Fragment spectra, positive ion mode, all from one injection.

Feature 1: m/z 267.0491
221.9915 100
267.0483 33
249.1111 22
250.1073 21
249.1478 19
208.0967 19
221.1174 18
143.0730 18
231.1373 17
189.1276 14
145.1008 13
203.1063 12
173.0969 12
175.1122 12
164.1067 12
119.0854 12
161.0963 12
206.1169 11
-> Likely formula C12H15BrN2 ([M+H]+, ion C12H16BrN2+). Some main peaks are unassigned, so the spectrum may be mixed. tR 5.3 min.

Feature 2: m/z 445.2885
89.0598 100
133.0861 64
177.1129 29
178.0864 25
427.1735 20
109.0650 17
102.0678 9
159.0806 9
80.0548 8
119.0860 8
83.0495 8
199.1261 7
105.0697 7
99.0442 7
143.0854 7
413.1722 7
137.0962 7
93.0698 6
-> Small ions: 143.0854 C11H11+, 137.0962 C9H13O+, 133.0861 C6H13O3+, 119.0860 C9H11+, 109.0650 C7H9O+, 105.0697 C8H9+, 99.0442 C5H7O2+, 93.0698 C7H9+, 89.0598 C4H9O2+, 83.0495 C5H7O+. tR 5.3 min.

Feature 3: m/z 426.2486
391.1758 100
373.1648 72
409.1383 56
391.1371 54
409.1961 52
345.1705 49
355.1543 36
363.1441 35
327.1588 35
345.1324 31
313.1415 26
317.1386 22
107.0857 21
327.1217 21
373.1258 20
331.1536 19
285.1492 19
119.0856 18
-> Likely formula C22H32O7 ([M+NH4]+, ion C22H36NO7+). Some main peaks are unassigned, so the spectrum may be mixed. tR 5.4 min.

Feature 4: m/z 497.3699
465.3434 100 C25H45N4O4+ (loss of CH4O)
112.1121 45 C7H14N+
210.1490 20 C12H20NO2+
447.3333 15 C25H43N4O3+ (loss of CH6O2)
100.1122 11 C6H14N+
338.2812 6
209.1647 6 C12H21N2O+
182.1547 5 C11H20NO+
238.1924 5
95.0490 3
159.1171 3
109.0649 3
462.1746 2
111.0440 2
163.1116 2
135.0802 2
137.0960 2
-> Tentative composition C26H49N4O5+. Confidence 0.71. tR 5.5 min.

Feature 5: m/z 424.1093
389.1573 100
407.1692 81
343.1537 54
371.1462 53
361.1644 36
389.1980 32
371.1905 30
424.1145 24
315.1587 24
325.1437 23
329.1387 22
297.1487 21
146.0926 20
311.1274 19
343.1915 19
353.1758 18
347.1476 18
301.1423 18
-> Small ions: 146.0926 C5H12N3O2+. tR 5.6 min.

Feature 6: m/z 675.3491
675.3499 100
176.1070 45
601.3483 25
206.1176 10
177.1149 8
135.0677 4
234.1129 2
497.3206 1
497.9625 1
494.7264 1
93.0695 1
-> Mass differences fit C2H2O3 to 601.3483. Ranked ion formulas (unconfirmed): C35H51N2O11+ (89% of fragment height). tR 5.7 min.

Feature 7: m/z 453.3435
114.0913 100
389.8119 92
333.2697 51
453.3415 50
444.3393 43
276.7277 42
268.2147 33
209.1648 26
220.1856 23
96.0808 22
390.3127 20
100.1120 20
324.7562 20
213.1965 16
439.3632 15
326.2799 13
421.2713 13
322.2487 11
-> Likely formula C24H44N4O4 ([M+H]+, ion C24H45N4O4+). tR 5.7 min.

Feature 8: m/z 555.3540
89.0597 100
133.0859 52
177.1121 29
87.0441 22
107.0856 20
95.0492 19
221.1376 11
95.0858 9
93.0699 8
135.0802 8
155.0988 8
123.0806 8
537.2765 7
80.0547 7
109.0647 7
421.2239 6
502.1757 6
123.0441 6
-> Small ions: 135.0802 C9H11O+, 133.0859 C6H13O3+, 123.0806 C8H11O+, 123.0441 C7H7O2+, 109.0647 C7H9O+, 107.0856 C8H11+, 95.0858 C7H11+, 95.0492 C6H7O+, 93.0699 C7H9+, 89.0597 C4H9O2+, 87.0441 C4H7O2+. Ranked ion formulas (unconfirmed): C30H51O9+ (79% of fragment height). tR 5.7 min.

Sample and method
Source given for the study: environmental samples
MS platform: Q Exactive
Extract: solid phase extraction (PPL), methanol
Method: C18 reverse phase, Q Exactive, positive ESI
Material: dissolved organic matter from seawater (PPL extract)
Title: Lab ETNP 2017 and 2018
MassIVE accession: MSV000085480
